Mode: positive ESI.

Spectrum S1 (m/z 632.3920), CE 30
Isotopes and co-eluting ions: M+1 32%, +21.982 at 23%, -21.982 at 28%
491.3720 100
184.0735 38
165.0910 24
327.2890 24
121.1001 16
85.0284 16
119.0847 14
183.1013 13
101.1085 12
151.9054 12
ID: Best ion formula, uncertain: C32H59NO9P+. Another ion of the same compound would help confirm this. Elutes at 3.9 min.
Assigned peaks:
491.3720: C30H51O5+
327.2890: C20H39O3+
184.0735: C5H15NO4P+
183.1013: C10H15O3+
165.0910: C10H13O2+
121.1001: C9H13+
119.0847: C9H11+
85.0284: C4H5O2+

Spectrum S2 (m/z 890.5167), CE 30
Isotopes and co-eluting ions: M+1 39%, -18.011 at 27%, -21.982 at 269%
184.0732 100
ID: Best ion formula, uncertain: C46H78NNaO12P+. Another ion of the same compound would help confirm this. Elutes at 4.0 min.

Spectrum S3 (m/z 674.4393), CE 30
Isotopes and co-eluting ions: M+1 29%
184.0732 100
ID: Best ion formula, uncertain: C35H65NO9P+. Class: Glycerophospholipids. Elutes at 3.9 min.
Assigned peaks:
184.0732: C5H15NO4P+

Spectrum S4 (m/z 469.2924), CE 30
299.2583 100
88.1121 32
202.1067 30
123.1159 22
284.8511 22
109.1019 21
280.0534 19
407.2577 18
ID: Best ion formula, uncertain: C27H42NaO5+. Another ion of the same compound would help confirm this. The spectrum may be mixed. Elutes at 3.9 min.
Assigned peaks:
299.2583: C18H35O3+
123.1159: C9H15+
109.1019: C8H13+

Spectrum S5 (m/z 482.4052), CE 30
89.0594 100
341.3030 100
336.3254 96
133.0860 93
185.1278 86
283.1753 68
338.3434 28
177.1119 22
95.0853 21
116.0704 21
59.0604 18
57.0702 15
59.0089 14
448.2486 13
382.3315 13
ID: The ion is C25H56NO7+. A better scan would help confirm this. The spectrum may be mixed. Elutes at 3.9 min.
Assigned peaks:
382.3315: C23H44NO3+
336.3254: C22H42NO+
283.1753: C12H27O7+
95.0853: C7H11+
57.0702: C4H9+

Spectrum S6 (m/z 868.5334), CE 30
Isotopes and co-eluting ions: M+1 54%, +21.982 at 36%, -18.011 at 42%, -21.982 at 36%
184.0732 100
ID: Best ion formula, uncertain: C46H79NO12P+. Elutes at 3.9 min.
Assigned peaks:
184.0732: C5H15NO4P+

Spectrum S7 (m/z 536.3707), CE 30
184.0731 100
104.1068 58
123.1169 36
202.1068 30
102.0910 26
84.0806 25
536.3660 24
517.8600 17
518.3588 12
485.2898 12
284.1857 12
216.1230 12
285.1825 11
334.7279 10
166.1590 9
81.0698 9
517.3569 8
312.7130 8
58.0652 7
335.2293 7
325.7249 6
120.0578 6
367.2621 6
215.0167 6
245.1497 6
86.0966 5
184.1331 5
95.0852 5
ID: Best ion formula, uncertain: C27H55NO7P+. Class: Glycerophospholipids. The spectrum may be mixed. Elutes at 3.9 min.
Assigned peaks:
536.3660: precursor
518.3588: C27H53NO6P+ (H2O lost)
285.1825: C12H30O5P+
284.1857: C15H26NO4+
216.1230: C10H18NO4+
202.1068: C9H16NO4+
184.1331: C10H18NO2+
184.0731: C5H15NO4P+
166.1590: C11H20N+
123.1169: C9H15+
104.1068: C5H14NO+
102.0910: C5H12NO+
95.0852: C7H11+
86.0966: C5H12N+
84.0806: C5H10N+
81.0698: C6H9+
58.0652: C3H8N+

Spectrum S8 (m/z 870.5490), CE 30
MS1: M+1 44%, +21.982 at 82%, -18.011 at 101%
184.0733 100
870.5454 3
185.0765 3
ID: Best ion formula, uncertain: C46H81NO12P+. Elutes at 3.9 min.
Ranked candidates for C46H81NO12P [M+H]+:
0.06 CCCCCC(O)C=CC1C(=O)CC(O)C1CCCCCCC(=O)OCC(COP(=O)(O)OCC[N+](C)(C)C)OC(=O)CCCCCCCCc1oc(CCC)c(C)c1C
0.06 CCCCCC(O)C=CC1C(=O)CC(O)C1CCCCCCC(=O)OC(COC(=O)CCCCCCCCc1oc(CCC)c(C)c1C)COP(=O)(O)OCC[N+](C)(C)C
0.88 not listed
Assigned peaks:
870.5454: precursor
184.0733: C5H15NO4P+

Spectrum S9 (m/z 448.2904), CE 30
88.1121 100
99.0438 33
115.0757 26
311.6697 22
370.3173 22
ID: Low-mass fragments fit 99.0438 C5H7O2+, 88.1121 C5H14N+. Ranked ion formulas (unconfirmed): C22H42NO8+ 0.42. The spectrum may be mixed. Elutes at 4.0 min.

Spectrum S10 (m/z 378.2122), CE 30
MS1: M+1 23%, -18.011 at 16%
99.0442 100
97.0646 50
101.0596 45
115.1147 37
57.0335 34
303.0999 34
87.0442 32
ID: Likely formula C17H28O8 ([M+NH4]+, ion C17H32NO8+). A better scan would help confirm this. Elutes at 3.9 min.
Ranked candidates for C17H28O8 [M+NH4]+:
0.34 C(OCC(COCC1CO1)(COCC1CO1)COCC1CO1)C1CO1
0.05 CCC(=O)OCC(COC(=O)CC)(COC(=O)CC)COC(=O)CC
0.61 not listed
Assigned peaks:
101.0596: C5H9O2+
99.0442: C5H7O2+
97.0646: C6H9O+
87.0442: C4H7O2+
57.0335: C3H5O+

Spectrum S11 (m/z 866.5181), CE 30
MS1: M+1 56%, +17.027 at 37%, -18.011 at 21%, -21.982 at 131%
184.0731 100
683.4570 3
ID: Best ion formula, uncertain: C46H77NO12P+. Elutes at 3.9 min.
Ranked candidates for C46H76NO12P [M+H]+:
0.22 CCC=CCC(O)C=CC=CC=CC=CC(O)C(O)CCCC(=O)OCC(COP(=O)([O-])OCC[N+](C)(C)C)OC(=O)CCCCCCCCc1oc(CCC)c(C)c1C
0.20 CCC=CCC(O)C=CC=CC=CC=CC(O)C(O)CCCC(=O)OC(COC(=O)CCCCCCCCc1oc(CCC)c(C)c1C)COP(=O)([O-])OCC[N+](C)(C)C
0.58 not listed
Assigned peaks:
184.0731: C5H15NO4P+

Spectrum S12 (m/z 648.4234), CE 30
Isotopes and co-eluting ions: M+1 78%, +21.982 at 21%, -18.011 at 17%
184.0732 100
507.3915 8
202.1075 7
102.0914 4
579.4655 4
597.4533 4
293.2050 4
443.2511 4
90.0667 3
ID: Best ion formula, uncertain: C33H63NO9P+. Elutes at 4.0 min.
Assigned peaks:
202.1075: C9H16NO4+
184.0732: C5H15NO4P+
102.0914: C5H12NO+

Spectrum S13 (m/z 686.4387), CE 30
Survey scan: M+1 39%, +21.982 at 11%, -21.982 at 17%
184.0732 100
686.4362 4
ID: Likely the lipid PS O-30:4 (C36H64NO9P, [M+H]+). Elutes at 3.9 min.
Assigned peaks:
686.4362: precursor
184.0732: C5H15NO4P+

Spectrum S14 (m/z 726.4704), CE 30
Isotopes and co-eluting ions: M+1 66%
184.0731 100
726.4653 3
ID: Ranked ion formulas (unconfirmed): C39H69NO9P+ 0.74. Top candidate: [M+H]+ of C39H68NO9P. Elutes at 4.0 min.

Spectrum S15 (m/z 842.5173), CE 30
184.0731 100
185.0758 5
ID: Best ion formula, uncertain: C44H77NO12P+. The spectrum may be mixed. Elutes at 3.9 min.
Ranked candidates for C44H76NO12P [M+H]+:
0.13 CCCCCC(O)C=CC1C(O)CC(O)C1CC=CCC(=O)OCC(COP(=O)([O-])OCC[N+](C)(C)C)OC(=O)CCCCCCCCc1oc(CCC)c(C)c1C
0.11 CCCCCC(O)C=CC1C(O)CC(O)C1CC=CCC(=O)OC(COC(=O)CCCCCCCCc1oc(CCC)c(C)c1C)COP(=O)([O-])OCC[N+](C)(C)C
0.76 not listed
Assigned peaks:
184.0731: C5H15NO4P+

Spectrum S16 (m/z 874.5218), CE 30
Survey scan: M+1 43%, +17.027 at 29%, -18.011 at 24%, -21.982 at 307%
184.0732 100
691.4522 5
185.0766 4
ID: Best ion formula, uncertain: C46H78NNaO11P+. Another ion of the same compound would help confirm this. Elutes at 3.9 min.

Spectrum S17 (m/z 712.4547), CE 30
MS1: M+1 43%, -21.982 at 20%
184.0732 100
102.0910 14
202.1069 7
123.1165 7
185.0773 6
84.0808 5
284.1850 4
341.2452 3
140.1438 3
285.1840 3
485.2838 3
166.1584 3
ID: Best ion formula, uncertain: C38H67NO9P+. Elutes at 3.9 min.
Assigned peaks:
202.1069: C9H16NO4+
184.0732: C5H15NO4P+
123.1165: C9H15+
102.0910: C5H12NO+
84.0808: C5H10N+

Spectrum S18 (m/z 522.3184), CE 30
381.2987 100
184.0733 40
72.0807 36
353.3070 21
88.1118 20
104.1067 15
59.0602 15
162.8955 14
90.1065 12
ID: Best ion formula, uncertain: C25H49NO8P+. The spectrum may be mixed. Elutes at 4.0 min.
Assigned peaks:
381.2987: C23H41O4+
184.0733: C5H15NO4P+
104.1067: C5H14NO+
88.1118: C5H14N+
72.0807: C4H10N+

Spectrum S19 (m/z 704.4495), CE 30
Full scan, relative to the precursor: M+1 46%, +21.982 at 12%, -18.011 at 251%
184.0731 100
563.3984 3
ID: Tentatively the lipid PC 28:3;O2 (C36H66NO10P, [M+H]+). Elutes at 4.0 min.
Assigned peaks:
184.0731: C5H15NO4P+

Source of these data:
Sample origin: Caenorhabditis elegans
Mass spectrometer: Thermo Orbitrap ID-X Tribrid
Study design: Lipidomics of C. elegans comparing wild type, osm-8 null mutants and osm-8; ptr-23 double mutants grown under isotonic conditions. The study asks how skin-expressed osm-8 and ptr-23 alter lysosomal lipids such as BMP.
Time: day 1 adult
Method: positive mode lipidomics, C18
Medium: NGM plates with OP50, 51 mM NaCl
Material: whole worms (day 1 adults)
Genotype: wild type
Project: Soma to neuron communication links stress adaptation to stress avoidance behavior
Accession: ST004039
